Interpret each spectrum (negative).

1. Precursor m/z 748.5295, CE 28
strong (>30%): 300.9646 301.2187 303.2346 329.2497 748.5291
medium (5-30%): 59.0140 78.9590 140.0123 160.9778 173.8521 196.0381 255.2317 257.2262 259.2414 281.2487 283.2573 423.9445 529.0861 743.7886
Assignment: The ion is C43H75NO7P-. Class: Glycerophospholipids. Estimated probability 0.90. It comes off at 8.7 min.
Assigned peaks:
- 59.0140: C2H3O2-
- 78.9590: O3P-
- 140.0123: C2H7NO4P-
- 196.0381: C5H11NO5P-
- 281.2487: C18H33O2-
- 301.2187: C20H29O2-
- 303.2346: C20H31O2-
- 329.2497: C22H33O2-
- 748.5291: C43H75NO7P- precursor

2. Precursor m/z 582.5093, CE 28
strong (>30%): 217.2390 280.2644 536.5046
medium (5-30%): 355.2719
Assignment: Best ion formula, uncertain: C35H68NO5-. Estimated probability 0.62. It comes off at 8.7 min.
Assigned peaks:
- 280.2644: C18H34NO-
- 536.5046: C34H66NO3- (loss of CH2O2)

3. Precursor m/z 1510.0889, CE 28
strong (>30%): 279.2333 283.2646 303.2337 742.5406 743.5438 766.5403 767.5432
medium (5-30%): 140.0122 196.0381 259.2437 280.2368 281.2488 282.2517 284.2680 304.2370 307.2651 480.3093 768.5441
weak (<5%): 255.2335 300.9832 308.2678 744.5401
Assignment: Best ion formula, uncertain: C84H155N2O16P2-. Another ion of the same compound would help confirm this. Some main peaks are unassigned, so the spectrum may be mixed. It comes off at 8.8 min.

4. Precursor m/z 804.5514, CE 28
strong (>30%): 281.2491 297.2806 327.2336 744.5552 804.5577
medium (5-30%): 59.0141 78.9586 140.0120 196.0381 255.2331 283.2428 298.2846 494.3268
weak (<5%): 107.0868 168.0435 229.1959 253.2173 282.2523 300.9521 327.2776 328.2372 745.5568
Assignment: Best ion formula, uncertain: C46H79NO8P-. It comes off at 8.8 min.
Assigned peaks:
- 59.0141: C2H3O2-
- 78.9586: O3P-
- 140.0120: C2H7NO4P-
- 196.0381: C5H11NO5P-
- 229.1959: C17H25-
- 255.2331: C16H31O2-
- 281.2491: C18H33O2-
- 283.2428: C21H31-
- 297.2806: C19H37O2-
- 327.2336: C22H31O2-
- 804.5577: C46H79NO8P- precursor

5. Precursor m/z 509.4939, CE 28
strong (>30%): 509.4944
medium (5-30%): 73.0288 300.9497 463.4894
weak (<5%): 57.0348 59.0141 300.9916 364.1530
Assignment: Best ion formula, uncertain: C33H65O3-. Estimated probability 0.88. It comes off at 8.9 min.
Assigned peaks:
- 57.0348: C3H5O-
- 59.0141: C2H3O2-
- 73.0288: C3H5O2-
- 463.4894: C32H63O- (loss of CH2O2)
- 509.4944: C33H65O3- precursor

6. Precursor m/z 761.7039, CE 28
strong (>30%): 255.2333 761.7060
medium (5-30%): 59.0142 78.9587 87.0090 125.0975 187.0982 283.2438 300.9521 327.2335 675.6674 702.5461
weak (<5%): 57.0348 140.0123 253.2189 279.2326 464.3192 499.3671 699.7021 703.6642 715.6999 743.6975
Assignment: Best ion formula, uncertain: C49H93O5-. Estimated probability 0.73. It comes off at 8.9 min.
Assigned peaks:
- 57.0348: C3H5O-
- 59.0142: C2H3O2-
- 87.0090: C3H3O3-
- 125.0975: C8H13O-
- 187.0982: C9H15O4-
- 255.2333: C16H31O2-
- 279.2326: C18H31O2-
- 283.2438: C21H31-
- 327.2335: C22H31O2-
- 675.6674: C45H87O3- (loss of C4H6O2)
- 699.7021: C48H91O2- (loss of CH2O3)
- 715.6999: C48H91O3- (loss of CH2O2)
- 761.7060: C49H93O5- precursor

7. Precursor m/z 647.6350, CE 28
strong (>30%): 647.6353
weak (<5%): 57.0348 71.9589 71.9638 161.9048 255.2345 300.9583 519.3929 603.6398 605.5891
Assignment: Likely inorganic or metal-containing ion. Estimated probability 0.65. It comes off at 9.0 min.

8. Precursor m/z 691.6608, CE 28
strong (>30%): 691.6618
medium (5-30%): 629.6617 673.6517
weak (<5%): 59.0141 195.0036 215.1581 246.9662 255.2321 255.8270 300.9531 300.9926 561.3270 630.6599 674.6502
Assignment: Best ion formula, uncertain: C45H87O4-. Estimated probability 0.87. It comes off at 9.0 min.
Assigned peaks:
- 59.0141: C2H3O2-
- 629.6617: C44H85O- (loss of CH2O3)
- 673.6517: C45H85O3- (loss of H2O)
- 691.6618: C45H87O4- precursor

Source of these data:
Source: Mus musculus
Acquired on: Thermo Q Exactive HF hybrid Orbitrap
Run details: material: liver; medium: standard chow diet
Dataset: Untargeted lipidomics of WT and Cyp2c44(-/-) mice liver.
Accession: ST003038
